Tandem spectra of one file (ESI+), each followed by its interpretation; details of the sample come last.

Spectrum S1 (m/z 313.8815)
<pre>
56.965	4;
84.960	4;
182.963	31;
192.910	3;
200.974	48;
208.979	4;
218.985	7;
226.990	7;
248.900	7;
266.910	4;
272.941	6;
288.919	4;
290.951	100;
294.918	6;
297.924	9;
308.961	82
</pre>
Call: Likely inorganic or metal-containing ion. It comes off at 14 s.

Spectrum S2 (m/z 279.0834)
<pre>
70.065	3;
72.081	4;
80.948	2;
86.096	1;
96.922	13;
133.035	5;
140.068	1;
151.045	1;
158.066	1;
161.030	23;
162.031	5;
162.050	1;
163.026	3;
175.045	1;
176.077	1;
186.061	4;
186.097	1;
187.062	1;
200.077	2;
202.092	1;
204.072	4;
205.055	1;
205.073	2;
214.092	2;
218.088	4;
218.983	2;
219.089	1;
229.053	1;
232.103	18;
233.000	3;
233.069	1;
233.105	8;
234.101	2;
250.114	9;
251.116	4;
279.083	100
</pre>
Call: By mass alone: 72.081 C4H10N+, 70.065 C4H8N+. No formula scored well. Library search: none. It comes off at 18 s.

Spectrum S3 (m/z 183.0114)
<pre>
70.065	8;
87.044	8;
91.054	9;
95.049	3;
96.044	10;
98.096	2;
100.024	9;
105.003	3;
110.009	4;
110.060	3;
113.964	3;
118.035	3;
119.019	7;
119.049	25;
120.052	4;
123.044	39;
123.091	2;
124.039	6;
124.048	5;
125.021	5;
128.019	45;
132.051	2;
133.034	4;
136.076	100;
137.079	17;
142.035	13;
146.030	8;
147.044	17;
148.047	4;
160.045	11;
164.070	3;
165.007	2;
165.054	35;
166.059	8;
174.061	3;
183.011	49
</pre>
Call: By mass alone: 91.054 C7H7+. No formula scored well. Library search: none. It comes off at 19 s.

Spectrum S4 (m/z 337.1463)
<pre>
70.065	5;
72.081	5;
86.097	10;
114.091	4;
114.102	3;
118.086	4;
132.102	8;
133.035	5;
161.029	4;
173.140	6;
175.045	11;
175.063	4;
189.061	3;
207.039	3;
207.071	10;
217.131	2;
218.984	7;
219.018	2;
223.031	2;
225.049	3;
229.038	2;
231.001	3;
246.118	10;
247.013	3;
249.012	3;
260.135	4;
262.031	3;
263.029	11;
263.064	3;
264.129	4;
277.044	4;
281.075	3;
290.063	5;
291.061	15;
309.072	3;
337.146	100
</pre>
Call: By mass alone: 132.102 C6H14NO2+, 118.086 C5H12NO2+, 114.102 C5H12N3+, 114.091 C6H12NO+, 86.097 C5H12N+, 72.081 C4H10N+, 70.065 C4H8N+. Commonly read as 86.097 (leucine or isoleucine immonium), 70.065 (proline immonium), though other structures fit. No formula scored well. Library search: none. It comes off at 20 s.

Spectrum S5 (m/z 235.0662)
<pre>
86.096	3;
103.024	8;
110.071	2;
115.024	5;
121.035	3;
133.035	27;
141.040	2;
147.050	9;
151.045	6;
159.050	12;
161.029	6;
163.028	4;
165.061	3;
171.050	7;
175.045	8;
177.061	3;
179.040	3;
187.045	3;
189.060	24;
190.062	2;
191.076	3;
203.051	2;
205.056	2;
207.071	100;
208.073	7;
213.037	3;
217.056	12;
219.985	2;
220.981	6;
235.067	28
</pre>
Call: Precursor loses H2O to 217.056, CO to 207.071, CH2O2 to 189.060. No formula scored well. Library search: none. It comes off at 21 s.

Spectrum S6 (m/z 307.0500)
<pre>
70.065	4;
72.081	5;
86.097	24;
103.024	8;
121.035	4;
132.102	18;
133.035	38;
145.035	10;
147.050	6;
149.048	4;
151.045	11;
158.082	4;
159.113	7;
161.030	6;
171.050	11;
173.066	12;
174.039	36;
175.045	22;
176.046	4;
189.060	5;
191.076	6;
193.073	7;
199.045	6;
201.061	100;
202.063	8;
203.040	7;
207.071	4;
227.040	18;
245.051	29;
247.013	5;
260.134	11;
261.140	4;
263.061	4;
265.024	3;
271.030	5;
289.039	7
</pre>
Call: By mass alone: 86.097 C5H12N+. Commonly read as 86.097 (leucine or isoleucine immonium), though other structures fit. No formula scored well. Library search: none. It comes off at 22 s.

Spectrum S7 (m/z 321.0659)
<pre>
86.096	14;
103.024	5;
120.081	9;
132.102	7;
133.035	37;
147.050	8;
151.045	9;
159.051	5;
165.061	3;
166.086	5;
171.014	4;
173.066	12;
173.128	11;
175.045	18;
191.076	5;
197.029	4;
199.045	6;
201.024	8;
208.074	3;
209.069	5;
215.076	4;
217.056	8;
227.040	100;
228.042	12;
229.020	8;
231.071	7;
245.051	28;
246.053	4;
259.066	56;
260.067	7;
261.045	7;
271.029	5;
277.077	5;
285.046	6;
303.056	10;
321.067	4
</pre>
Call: By mass alone: 120.081 C8H10N+, 86.096 C5H12N+. No formula scored well. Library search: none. It comes off at 27 s.

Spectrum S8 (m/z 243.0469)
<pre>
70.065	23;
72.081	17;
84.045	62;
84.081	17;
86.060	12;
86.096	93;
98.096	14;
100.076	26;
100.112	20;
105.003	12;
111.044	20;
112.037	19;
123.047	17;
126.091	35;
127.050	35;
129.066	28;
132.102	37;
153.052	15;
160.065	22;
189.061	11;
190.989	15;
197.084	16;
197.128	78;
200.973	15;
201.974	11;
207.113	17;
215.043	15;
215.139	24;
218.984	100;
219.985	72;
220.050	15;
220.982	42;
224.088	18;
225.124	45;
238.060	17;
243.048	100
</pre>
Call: By mass alone: 127.050 C5H7N2O2+, 111.044 C6H7O2+. No formula scored well. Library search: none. It comes off at 28 s.

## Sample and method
Species: Homo sapiens
Mass spectrometer: Q Exactive
Study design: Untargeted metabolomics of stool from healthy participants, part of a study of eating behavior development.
Sample: method: C18 RP-UHPLC, Q Exactive, positive mode; material: stool; clinical group: healthy; extract: ethanol-water (9:1)
Data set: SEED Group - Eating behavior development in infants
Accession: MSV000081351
